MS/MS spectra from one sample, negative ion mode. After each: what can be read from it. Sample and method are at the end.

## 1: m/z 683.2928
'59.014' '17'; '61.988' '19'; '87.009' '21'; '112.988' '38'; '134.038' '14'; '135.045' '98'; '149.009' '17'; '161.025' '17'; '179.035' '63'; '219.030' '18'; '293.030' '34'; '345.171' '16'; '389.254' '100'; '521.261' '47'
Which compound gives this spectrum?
Ion formula probably C33H47O15-. Collision energy 27.5.
Fragment ions: 59.014 = C2H3O2-; 87.009 = C3H3O3-; 112.988 = C4HO4-; 134.038 = C8H6O2-•; 135.045 = C8H7O2-; 149.009 = C4H5O6-; 161.025 = C9H5O3-; 179.035 = C9H7O4-; 219.030 = C11H7O5-; 293.030 = C13H9O8-; 345.171 = C20H25O5-; 521.261 = C24H41O12-

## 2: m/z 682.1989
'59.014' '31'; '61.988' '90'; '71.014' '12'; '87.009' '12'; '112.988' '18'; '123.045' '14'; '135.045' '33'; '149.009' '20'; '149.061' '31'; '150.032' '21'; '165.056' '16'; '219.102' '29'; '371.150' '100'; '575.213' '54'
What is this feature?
Low-mass fragments fit 123.045 C7H7O2-, 87.009 C3H3O3-, 71.014 C3H3O2-, 59.014 C2H3O2-. Collision energy 27.5.

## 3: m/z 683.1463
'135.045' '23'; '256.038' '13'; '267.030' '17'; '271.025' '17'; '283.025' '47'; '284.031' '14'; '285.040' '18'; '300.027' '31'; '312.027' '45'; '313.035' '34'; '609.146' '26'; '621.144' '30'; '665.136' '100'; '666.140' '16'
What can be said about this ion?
C29H31O19-; most likely C29H32O19 as [M-H]-. No structure assigned. Collision energy 27.5.
Fragment ions: 135.045 = C8H7O2-; 256.038 = C14H8O5-•; 300.027 = C15H8O7-•; 665.136 = C29H29O18- (loss of H2O)

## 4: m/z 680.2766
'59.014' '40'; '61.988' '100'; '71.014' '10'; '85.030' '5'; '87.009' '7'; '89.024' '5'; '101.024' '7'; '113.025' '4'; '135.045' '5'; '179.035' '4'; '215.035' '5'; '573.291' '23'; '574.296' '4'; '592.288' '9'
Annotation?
Low-mass fragments fit 101.024 C4H5O3-, 89.024 C3H5O3-, 87.009 C3H3O3-, 71.014 C3H3O2-, 59.014 C2H3O2-. Collision energy 27.5.

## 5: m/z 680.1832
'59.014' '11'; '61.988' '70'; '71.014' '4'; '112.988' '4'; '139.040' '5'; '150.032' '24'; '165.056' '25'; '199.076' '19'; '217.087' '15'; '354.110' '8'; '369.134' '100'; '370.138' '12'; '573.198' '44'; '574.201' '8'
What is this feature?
Low-mass fragments fit 139.040 C7H7O3-, 59.014 C2H3O2-. Collision energy 27.5.

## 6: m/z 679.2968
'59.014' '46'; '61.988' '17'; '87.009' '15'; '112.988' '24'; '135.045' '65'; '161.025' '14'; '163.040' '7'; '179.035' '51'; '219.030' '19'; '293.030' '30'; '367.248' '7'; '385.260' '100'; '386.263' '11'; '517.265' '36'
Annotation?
Ion formula probably C34H47O14-. Collision energy 27.5.
Fragment ions: 59.014 = C2H3O2-; 87.009 = C3H3O3-; 112.988 = C4HO4-; 135.045 = C8H7O2-; 161.025 = C9H5O3-; 163.040 = C9H7O3-; 179.035 = C9H7O4-; 219.030 = C11H7O5-; 293.030 = C13H9O8-; 385.260 = C21H37O6-

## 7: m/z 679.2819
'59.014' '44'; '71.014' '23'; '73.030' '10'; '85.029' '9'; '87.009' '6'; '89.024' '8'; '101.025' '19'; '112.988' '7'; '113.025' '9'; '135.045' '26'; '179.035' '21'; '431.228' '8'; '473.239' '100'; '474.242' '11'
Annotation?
Ion formula probably C30H47O17-. Collision energy 27.5.
Fragment ions: 59.014 = C2H3O2-; 71.014 = C3H3O2-; 73.030 = C3H5O2-; 85.029 = C4H5O2-; 87.009 = C3H3O3-; 89.024 = C3H5O3-; 101.025 = C4H5O3-; 112.988 = C4HO4-; 113.025 = C5H5O3-; 135.045 = C8H7O2-; 179.035 = C9H7O4-

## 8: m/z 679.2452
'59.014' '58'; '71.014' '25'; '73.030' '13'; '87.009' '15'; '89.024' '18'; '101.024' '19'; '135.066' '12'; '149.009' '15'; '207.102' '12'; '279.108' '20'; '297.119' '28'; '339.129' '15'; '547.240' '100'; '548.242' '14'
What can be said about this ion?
Low-mass fragments fit 135.066 C5H11O4-, 101.024 C4H5O3-, 89.024 C3H5O3-, 87.009 C3H3O3-, 73.030 C3H5O2-, 71.014 C3H3O2-, 59.014 C2H3O2-. Often a marker: 89.024 (lactate); isomers are possible. Collision energy 27.5.

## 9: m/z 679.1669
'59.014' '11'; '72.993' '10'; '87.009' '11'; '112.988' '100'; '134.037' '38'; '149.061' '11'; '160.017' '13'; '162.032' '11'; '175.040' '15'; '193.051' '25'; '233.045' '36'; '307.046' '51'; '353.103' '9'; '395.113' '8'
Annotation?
Ion formula probably C34H31O15-. Collision energy 27.5.
Fragment ions: 59.014 = C2H3O2-; 72.993 = C2HO3-; 87.009 = C3H3O3-; 112.988 = C4HO4-; 134.037 = C8H6O2-•; 149.061 = C9H9O2-; 162.032 = C9H6O3-•; 175.040 = C10H7O3-; 193.051 = C10H9O4-; 233.045 = C12H9O5-; 307.046 = C14H11O8-; 353.103 = C20H17O6-

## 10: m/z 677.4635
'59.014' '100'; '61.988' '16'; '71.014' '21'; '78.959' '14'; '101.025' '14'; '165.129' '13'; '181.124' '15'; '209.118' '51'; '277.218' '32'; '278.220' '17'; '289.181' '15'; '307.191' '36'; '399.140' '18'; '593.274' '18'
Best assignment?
Low-mass fragments fit 165.129 C11H17O-, 101.025 C4H5O3-, 71.014 C3H3O2-, 59.014 C2H3O2-. Collision energy 27.5.

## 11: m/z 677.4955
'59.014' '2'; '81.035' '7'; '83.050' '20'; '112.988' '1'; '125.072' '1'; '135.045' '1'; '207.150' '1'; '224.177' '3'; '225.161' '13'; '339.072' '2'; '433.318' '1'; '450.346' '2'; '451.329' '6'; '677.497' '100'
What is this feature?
Ion formula probably C36H65N6O6-. Collision energy 27.5.
Fragment ions: 59.014 = C2H3O2-; 81.035 = C5H5O-; 83.050 = C5H7O-; 112.988 = C4HO4-; 125.072 = C6H9N2O-; 135.045 = C8H7O2-; 207.150 = C12H19N2O-; 224.177 = C12H22N3O-; 225.161 = C12H21N2O2-; 433.318 = C24H41N4O3-; 450.346 = C24H44N5O3-; 451.329 = C24H43N4O4-; 677.497 = C36H65N6O6- (precursor)

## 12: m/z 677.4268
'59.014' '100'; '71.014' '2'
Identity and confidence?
Ion formula probably C38H61O10-. Collision energy 27.5.
Fragment ions: 59.014 = C2H3O2-

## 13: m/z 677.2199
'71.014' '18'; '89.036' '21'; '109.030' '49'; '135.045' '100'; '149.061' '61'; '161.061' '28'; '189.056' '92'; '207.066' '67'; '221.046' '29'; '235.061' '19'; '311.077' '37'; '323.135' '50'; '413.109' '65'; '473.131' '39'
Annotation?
Candidate ion formulas, none certain: C31H37N2O15-, score 0.61. If right, neutral C31H38N2O15, [M-H]-. If C31H37N2O15-: fragments: 473.131 C20H25O13-, 413.109 C18H21O11-, 323.135 C13H23O9-, 311.077 C14H15O8-, 235.061 C12H11O5-, 221.046 C11H9O5-, 207.066 C11H11O4-, 189.056 C11H9O3-, 161.061 C10H9O2-, 149.061 C9H9O2-, 135.045 C8H7O2-, 109.030 C6H5O2-, 89.036 C2H5N2O2-, 71.014 C3H3O2-. Collision energy 27.5.

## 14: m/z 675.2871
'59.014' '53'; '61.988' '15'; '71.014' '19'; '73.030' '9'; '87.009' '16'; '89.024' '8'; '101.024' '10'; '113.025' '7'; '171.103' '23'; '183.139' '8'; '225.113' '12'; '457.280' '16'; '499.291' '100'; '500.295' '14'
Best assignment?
Low-mass fragments fit 171.103 C9H15O3-, 113.025 C5H5O3-, 101.024 C4H5O3-, 89.024 C3H5O3-, 87.009 C3H3O3-, 73.030 C3H5O2-, 71.014 C3H3O2-, 59.014 C2H3O2-. Collision energy 27.5.

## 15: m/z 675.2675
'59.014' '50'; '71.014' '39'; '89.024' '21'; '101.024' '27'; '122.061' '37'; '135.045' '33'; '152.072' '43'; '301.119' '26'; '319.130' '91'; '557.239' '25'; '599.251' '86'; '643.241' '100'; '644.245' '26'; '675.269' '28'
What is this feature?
C35H39N4O10-; most likely C35H40N4O10 as [M-H]-. No structure assigned. Collision energy 27.5.
Structure candidates for C35H40N4O10 [M-H]-, most likely first: Ep-PxB-3, COC(=O)C1C(=O)c2c([nH]c(Cc3[nH]c(C=O)c(C)c3CCO)c2C)C1c1[nH]c(C=C2NC(=O)C(C(O)CO)=C2C)c(C)c1CCC(=O)O (in silico) (0.18); other (0.82)
Fragment ions: 59.014 = C2H3O2-; 71.014 = C3H3O2-; 89.024 = C3H5O3-; 101.024 = C4H5O3-; 122.061 = C7H8NO-; 135.045 = C8H7O2-; 152.072 = C8H10NO2-; 599.251 = C33H35N4O7- (loss of C2H4O3); 675.269 = C35H39N4O10- (precursor)

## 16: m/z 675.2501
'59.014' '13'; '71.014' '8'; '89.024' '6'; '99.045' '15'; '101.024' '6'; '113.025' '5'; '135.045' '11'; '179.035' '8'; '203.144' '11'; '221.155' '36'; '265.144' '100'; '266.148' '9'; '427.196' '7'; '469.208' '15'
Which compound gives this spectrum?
C30H43O17-; most likely C30H44O17 as [M-H]-. No structure assigned. Collision energy 27.5.
Fragment ions: 59.014 = C2H3O2-; 71.014 = C3H3O2-; 89.024 = C3H5O3-; 99.045 = C5H7O2-; 101.024 = C4H5O3-; 113.025 = C5H5O3-; 135.045 = C8H7O2-; 179.035 = C9H7O4-; 203.144 = C14H19O-; 221.155 = C14H21O2-; 265.144 = C15H21O4-

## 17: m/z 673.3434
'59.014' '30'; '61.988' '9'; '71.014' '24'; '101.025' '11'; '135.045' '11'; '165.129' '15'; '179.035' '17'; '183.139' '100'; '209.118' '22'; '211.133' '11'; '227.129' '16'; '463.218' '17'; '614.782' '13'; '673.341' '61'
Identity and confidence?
Low-mass fragments fit 165.129 C11H17O-, 101.025 C4H5O3-, 71.014 C3H3O2-, 59.014 C2H3O2-. Collision energy 27.5.

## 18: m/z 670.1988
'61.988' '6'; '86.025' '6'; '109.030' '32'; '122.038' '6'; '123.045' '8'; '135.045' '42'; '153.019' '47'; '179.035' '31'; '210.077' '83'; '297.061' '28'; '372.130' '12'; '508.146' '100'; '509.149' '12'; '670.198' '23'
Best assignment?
Low-mass fragments fit 123.045 C7H7O2-, 109.030 C6H5O2-, 86.025 C3H4NO2-. Collision energy 27.5.

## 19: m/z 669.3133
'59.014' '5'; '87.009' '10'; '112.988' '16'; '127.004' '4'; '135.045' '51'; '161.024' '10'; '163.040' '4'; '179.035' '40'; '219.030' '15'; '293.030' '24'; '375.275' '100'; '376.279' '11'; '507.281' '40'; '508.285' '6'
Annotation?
Ion formula C33H49O14-; adduct and structure open. Collision energy 27.5.
Fragment ions: 59.014 = C2H3O2-; 87.009 = C3H3O3-; 112.988 = C4HO4-; 135.045 = C8H7O2-; 161.024 = C9H5O3-; 163.040 = C9H7O3-; 179.035 = C9H7O4-; 219.030 = C11H7O5-; 293.030 = C13H9O8-; 507.281 = C24H43O11-

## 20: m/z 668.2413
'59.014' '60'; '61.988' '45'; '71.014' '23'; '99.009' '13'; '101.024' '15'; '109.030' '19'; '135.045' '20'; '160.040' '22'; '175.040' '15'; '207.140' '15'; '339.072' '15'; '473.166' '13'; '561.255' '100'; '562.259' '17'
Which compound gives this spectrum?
Low-mass fragments fit 109.030 C6H5O2-, 101.024 C4H5O3-, 99.009 C4H3O3-, 71.014 C3H3O2-, 59.014 C2H3O2-. Collision energy 27.5.

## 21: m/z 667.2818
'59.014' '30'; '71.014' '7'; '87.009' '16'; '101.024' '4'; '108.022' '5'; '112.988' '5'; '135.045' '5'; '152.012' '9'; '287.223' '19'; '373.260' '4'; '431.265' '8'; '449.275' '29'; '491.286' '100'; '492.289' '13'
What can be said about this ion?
Low-mass fragments fit 87.009 C3H3O3-, 71.014 C3H3O2-, 59.014 C2H3O2-. Collision energy 27.5.

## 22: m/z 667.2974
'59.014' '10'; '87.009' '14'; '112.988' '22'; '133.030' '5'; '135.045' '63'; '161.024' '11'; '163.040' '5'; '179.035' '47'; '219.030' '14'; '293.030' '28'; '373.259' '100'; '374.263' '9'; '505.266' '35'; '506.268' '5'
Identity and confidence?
Ion formula C33H47O14-; adduct and structure open. Collision energy 27.5.
Fragment ions: 59.014 = C2H3O2-; 87.009 = C3H3O3-; 112.988 = C4HO4-; 133.030 = C8H5O2-; 135.045 = C8H7O2-; 161.024 = C9H5O3-; 163.040 = C9H7O3-; 179.035 = C9H7O4-; 219.030 = C11H7O5-; 293.030 = C13H9O8-; 505.266 = C24H41O11-

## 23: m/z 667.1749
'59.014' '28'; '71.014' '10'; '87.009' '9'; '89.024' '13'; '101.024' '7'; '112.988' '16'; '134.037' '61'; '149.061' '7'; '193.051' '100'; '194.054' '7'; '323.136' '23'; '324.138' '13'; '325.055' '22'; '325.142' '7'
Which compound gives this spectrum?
Low-mass fragments fit 101.024 C4H5O3-, 89.024 C3H5O3-, 87.009 C3H3O3-, 71.014 C3H3O2-, 59.014 C2H3O2-. Collision energy 27.5.

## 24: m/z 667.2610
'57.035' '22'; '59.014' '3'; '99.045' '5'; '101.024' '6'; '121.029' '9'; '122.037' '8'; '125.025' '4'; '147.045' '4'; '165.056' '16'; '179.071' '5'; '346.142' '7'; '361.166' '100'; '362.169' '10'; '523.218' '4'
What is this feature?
C32H43O15-; most likely C32H44O15 as [M-H]-. No structure assigned. Collision energy 27.5.

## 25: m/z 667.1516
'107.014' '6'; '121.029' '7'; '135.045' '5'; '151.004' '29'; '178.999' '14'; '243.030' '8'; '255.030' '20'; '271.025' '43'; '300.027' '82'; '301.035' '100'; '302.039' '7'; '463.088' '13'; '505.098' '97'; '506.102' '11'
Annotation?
C29H31O18-; most likely C29H32O18 as [M-H]-. No structure assigned. Collision energy 27.5.

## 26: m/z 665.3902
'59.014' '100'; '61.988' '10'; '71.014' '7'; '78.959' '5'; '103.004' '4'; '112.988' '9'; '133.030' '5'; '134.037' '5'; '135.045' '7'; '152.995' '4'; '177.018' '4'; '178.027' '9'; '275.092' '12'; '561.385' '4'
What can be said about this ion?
Ion formula probably C36H57O11-. Collision energy 27.5.
Fragment ions: 59.014 = C2H3O2-; 71.014 = C3H3O2-; 112.988 = C4HO4-; 133.030 = C8H5O2-; 135.045 = C8H7O2-; 275.092 = C15H15O5-

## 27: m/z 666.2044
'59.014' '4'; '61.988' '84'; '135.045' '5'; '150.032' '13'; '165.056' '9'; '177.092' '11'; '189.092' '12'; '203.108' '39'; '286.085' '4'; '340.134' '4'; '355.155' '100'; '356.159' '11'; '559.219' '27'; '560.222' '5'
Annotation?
No annotation. Collision energy 27.5.

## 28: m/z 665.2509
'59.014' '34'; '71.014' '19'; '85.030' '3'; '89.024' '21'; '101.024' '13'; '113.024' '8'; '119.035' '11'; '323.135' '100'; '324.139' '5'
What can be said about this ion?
Low-mass fragments fit 119.035 C4H7O4-, 113.024 C5H5O3-, 101.024 C4H5O3-, 89.024 C3H5O3-, 71.014 C3H3O2-, 59.014 C2H3O2-. Often a marker: 89.024 (lactate); isomers are possible. Collision energy 27.5.

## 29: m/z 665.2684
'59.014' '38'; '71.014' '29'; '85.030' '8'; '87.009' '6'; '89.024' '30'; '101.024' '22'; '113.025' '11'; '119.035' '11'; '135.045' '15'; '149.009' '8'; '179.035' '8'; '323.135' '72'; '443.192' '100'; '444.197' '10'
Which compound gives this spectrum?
Low-mass fragments fit 119.035 C4H7O4-, 113.025 C5H5O3-, 101.024 C4H5O3-, 89.024 C3H5O3-, 87.009 C3H3O3-, 85.030 C4H5O2-, 71.014 C3H3O2-, 59.014 C2H3O2-. Often a marker: 89.024 (lactate); isomers are possible. Collision energy 27.5.

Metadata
Source given for the study: Pterocarpus macrocarpus
Instrument: Q Exactive
Data set: Reference metabolome of Pterocarpus macrocarpus, several tissues, redundant spectra removed
